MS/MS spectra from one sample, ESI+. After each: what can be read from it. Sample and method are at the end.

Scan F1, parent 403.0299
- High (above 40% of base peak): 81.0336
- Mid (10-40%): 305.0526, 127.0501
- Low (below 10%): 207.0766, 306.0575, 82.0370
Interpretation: Tentatively TDP, Cc1cn(C2CC(O)C(COP(=O)(O)OP(=O)(O)O)O2)c(=O)[nH]c1=O (C10H16N2O11P2, [M+H]+). Class: Pyrimidine nucleotides. (p = 0.67). Observed at 5.7 min.
Annotated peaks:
- 305.0526 C10H14N2O7P+
- 207.0766 C10H11N2O3+
- 127.0501 C5H7N2O2+
- 81.0336 C5H5O+
Chance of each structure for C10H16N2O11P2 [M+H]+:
- 0.67 TDP, Cc1cn(C2CC(O)C(COP(=O)(O)OP(=O)(O)O)O2)c(=O)[nH]c1=O
- 0.15 Thymidine-3',5'-diphosphate, Cc1cn(C2CC(OP(=O)(O)O)C(COP(=O)(O)O)O2)c(=O)[nH]c1=O
- 0.05 NOC1=NC(=O)C(C2CC(O)C(COP(=O)(O)OP(=O)(O)O)O2)C=C1
- 0.04 Cc1cn(C2CC(O)C(C(OP(=O)(O)O)P(=O)(O)O)O2)c(=O)[nH]c1=O
- 0.09 none of these

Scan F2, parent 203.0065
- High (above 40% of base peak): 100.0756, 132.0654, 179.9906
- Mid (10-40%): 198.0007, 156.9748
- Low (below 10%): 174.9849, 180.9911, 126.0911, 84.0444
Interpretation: Unknown. Observed at 5.8 min.

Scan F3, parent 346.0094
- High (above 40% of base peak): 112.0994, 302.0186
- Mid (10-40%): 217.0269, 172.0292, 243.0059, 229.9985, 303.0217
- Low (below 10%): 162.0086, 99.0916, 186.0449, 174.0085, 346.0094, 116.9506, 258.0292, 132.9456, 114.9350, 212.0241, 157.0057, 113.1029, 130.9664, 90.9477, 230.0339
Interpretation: Neutral losses: CO2 to 302.0186. By mass alone: 99.0916 C5H11N2+. Observed at 5.8 min.

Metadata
Organism or sample type: Homo sapiens
Instrument: Q Exactive
Study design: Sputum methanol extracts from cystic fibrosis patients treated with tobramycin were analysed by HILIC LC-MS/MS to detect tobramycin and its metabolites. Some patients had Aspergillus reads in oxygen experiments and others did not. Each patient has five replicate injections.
Sample metadata: method: HILIC positive DDA Q Exactive; extract: methanol, then water/methanol 4:1; material: sputum; treatment: tobramycin; aspergillus reads: present; clinical group: cystic fibrosis
Title: HILIC LC-MS/MS of sputum from CF patients treated with tobramycin
Tags: Cystic fibrosis, HILIC, Sputum
